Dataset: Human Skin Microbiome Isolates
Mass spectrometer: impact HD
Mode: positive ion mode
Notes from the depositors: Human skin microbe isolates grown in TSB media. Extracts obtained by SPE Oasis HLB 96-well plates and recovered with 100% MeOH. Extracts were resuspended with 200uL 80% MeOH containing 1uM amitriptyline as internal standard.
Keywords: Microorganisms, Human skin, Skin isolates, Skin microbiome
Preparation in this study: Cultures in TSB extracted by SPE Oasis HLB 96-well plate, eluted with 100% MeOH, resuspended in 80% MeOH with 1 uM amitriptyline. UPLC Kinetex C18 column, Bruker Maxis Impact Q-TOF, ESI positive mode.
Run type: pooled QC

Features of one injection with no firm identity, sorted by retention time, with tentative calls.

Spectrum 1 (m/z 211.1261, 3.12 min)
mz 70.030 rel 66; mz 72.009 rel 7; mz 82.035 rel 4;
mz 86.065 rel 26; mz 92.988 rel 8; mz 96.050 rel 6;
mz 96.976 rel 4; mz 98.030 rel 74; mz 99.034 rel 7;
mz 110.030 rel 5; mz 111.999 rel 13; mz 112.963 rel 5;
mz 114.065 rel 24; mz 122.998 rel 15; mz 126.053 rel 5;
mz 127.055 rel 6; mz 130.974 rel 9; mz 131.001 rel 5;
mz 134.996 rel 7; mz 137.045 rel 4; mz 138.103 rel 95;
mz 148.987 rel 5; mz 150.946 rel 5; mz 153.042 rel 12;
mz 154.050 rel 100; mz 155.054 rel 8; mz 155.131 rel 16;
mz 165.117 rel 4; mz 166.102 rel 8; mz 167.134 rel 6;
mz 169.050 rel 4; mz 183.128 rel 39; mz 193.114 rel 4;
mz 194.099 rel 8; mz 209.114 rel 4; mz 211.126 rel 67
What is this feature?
No confident match or formula.

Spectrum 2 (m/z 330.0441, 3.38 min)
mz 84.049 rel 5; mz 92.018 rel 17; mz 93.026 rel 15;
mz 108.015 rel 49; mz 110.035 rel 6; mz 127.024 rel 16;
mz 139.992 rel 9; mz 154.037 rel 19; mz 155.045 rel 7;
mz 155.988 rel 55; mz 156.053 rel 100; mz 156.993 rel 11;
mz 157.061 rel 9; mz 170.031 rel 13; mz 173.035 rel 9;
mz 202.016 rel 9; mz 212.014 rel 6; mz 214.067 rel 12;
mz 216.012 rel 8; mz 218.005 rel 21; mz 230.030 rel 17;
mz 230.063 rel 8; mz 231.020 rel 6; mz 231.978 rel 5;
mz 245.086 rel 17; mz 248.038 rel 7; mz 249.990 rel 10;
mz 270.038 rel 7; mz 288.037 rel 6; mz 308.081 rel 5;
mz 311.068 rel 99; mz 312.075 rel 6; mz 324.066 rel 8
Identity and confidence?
Unassigned.

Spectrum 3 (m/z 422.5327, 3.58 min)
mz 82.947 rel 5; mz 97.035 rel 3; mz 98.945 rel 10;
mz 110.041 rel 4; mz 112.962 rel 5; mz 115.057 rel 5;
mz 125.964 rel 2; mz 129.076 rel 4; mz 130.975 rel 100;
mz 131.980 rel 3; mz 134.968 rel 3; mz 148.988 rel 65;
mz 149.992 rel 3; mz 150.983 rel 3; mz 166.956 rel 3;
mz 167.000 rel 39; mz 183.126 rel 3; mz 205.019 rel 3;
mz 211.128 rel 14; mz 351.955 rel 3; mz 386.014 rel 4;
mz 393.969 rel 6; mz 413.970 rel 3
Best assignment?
Likely inorganic or metal-containing ion.

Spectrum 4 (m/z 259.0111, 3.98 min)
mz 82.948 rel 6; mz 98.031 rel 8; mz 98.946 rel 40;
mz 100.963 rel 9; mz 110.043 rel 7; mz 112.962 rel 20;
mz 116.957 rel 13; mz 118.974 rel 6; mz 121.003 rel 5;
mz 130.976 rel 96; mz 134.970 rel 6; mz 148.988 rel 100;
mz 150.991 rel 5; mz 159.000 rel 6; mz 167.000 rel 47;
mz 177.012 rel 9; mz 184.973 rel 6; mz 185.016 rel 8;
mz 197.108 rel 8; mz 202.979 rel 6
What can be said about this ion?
Likely inorganic or metal-containing ion. A better scan would help confirm this.

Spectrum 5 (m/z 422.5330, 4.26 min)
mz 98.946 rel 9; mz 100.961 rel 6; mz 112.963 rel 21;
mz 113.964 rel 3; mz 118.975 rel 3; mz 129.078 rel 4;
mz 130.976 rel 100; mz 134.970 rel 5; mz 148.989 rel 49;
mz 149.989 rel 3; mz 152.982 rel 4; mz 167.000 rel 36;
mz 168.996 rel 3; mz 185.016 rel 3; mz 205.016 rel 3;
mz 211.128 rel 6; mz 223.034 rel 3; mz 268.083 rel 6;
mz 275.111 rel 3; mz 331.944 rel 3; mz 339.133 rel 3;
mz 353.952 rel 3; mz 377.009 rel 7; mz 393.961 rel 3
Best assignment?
Likely inorganic or metal-containing ion.

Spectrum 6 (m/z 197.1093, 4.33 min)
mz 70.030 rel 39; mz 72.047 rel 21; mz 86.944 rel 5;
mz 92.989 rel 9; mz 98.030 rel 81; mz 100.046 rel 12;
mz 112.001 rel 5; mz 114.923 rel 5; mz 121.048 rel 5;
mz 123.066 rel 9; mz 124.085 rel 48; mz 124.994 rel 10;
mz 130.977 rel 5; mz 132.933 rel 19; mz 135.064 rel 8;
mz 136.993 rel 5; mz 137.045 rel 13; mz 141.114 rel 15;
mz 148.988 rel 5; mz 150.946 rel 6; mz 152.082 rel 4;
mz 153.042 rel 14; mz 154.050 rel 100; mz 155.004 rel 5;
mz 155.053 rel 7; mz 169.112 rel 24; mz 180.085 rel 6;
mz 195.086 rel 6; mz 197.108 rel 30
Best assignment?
Not annotated.

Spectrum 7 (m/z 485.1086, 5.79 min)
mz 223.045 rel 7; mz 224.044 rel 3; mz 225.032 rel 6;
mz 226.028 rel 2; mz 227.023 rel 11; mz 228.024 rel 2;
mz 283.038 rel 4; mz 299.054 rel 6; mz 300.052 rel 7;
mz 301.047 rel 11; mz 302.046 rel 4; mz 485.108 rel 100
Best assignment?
Likely siloxane background ion. A better scan would help confirm this.

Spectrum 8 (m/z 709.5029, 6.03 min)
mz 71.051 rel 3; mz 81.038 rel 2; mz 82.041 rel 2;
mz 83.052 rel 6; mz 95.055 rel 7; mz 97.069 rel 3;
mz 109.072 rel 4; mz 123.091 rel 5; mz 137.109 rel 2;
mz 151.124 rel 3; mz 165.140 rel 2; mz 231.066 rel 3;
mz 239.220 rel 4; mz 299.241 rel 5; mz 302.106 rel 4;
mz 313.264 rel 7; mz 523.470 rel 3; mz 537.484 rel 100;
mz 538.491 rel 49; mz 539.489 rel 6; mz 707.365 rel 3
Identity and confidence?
The ion is C37H74O10P+. A better scan would help confirm this.

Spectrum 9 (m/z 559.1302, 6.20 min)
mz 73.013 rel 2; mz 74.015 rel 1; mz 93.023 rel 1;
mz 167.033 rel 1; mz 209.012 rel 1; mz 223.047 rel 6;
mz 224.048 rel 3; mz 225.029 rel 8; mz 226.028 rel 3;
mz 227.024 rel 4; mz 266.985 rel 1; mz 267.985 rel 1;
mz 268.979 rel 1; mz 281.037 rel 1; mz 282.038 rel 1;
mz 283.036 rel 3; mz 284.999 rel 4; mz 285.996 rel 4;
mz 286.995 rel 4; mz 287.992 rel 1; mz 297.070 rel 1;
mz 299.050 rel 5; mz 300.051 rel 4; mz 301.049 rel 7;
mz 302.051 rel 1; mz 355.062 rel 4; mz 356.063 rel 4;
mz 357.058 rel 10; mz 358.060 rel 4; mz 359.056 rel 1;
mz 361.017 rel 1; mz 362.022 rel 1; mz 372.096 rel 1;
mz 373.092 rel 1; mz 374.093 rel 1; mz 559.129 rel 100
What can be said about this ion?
Ion formula probably C26H25ClN6NaO3S+. A better scan would help confirm this.
Structure candidates for C26H25ClN6O3S [M+Na]+, most likely first: N#CCCN(C1CCCC1)S(=O)(=O)c1ccc(Nc2ncc3c(n2)-c2ccc(Cl)cc2NC(=O)C3)cc1: 8%; [C-]#[N+]CCN(C1CCCC1)S(=O)(=O)c1ccc(Nc2ncc3c(n2)-c2ccc(Cl)cc2NC(=O)C3)cc1: 3%; none of these: 89%
Peaks: 223.047 = C6H9ClN6Na+; 357.058 = C22H13O3S+; 359.056 = C19H13ClN2NaO2+; 361.017 = C18H11ClN2NaOS+; 559.129 = precursor

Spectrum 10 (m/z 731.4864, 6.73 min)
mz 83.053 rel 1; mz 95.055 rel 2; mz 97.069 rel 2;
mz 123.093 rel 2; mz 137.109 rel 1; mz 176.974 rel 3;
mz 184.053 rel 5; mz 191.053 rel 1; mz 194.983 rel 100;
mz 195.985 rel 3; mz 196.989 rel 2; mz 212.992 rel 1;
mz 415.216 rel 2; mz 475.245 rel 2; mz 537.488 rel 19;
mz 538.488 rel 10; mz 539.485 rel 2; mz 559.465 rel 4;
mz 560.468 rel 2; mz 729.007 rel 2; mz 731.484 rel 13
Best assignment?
Ion formula probably C37H73NaO10P+.
Peaks: 537.488 = C34H65O4+; 731.484 = precursor

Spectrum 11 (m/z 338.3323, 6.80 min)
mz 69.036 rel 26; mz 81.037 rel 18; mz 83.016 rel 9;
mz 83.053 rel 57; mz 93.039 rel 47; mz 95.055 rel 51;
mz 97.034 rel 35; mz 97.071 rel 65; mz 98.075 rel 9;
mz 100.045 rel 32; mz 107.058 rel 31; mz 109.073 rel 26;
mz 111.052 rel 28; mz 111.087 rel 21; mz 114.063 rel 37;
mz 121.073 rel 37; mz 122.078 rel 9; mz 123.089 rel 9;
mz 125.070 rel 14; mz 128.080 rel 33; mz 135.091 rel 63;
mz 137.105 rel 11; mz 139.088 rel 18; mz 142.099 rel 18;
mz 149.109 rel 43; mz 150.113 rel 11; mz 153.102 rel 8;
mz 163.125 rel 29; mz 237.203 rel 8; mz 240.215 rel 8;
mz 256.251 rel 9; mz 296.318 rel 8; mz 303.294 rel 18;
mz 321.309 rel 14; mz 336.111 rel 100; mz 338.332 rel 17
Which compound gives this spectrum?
Mass differences fit H2O + NH3 to 303.294.

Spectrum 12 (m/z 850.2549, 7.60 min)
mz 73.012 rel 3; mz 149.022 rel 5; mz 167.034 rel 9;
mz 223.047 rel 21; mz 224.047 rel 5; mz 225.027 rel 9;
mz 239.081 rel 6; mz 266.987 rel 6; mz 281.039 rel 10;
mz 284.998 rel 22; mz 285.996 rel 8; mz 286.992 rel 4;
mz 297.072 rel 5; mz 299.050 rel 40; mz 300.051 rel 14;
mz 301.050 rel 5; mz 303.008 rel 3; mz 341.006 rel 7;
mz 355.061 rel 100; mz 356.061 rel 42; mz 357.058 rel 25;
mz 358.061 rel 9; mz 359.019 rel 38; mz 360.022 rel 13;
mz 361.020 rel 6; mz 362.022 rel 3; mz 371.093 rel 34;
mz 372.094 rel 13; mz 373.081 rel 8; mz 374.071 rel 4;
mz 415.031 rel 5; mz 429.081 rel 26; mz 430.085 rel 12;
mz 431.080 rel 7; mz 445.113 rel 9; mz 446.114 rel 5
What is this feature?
Ion formula probably C42H44NO18+. This ion alone may not settle the call.
Peaks: 167.034 = C8H7O4+; 223.047 = C10H9NO5+•; 356.061 = C14H14NO10+; 361.020 = C16H9O10+; 371.093 = C23H15O5+; 374.071 = C14H16NO11+; 429.081 = C21H17O10+; 445.113 = C22H21O10+; 446.114 = C14H24NO15+

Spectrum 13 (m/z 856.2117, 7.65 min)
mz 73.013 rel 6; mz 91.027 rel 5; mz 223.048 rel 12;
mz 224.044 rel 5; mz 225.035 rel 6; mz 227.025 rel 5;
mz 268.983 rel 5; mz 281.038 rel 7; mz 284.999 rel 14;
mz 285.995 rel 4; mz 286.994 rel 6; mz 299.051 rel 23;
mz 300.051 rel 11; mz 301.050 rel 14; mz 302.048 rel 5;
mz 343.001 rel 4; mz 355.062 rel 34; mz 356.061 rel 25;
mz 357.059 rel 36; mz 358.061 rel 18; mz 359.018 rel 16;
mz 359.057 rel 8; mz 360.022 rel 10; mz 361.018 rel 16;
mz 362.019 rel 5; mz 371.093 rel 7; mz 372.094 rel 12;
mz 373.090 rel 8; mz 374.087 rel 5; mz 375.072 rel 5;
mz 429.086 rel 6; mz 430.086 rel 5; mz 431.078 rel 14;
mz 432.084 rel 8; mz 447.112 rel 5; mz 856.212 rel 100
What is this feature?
Ion formula probably C42H40NaO18+. The selected precursor is its M+1 isotope peak.

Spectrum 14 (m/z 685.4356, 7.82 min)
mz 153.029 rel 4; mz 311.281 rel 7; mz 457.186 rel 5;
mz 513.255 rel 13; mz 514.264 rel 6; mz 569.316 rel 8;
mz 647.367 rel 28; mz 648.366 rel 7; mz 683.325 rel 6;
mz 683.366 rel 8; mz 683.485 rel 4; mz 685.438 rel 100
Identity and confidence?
Ion formula probably C42H63NaO4P+. This ion alone may not settle the call.

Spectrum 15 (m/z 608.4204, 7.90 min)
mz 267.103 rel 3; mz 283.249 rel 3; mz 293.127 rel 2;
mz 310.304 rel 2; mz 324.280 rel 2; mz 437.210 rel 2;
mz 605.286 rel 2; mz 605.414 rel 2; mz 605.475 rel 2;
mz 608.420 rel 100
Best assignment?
Ion formula probably C31H64NO6P2+. A better scan would help confirm this.

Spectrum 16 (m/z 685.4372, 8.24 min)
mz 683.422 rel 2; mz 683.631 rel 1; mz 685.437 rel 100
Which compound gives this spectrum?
The ion is C42H63NaO4P+. This ion alone may not settle the call.
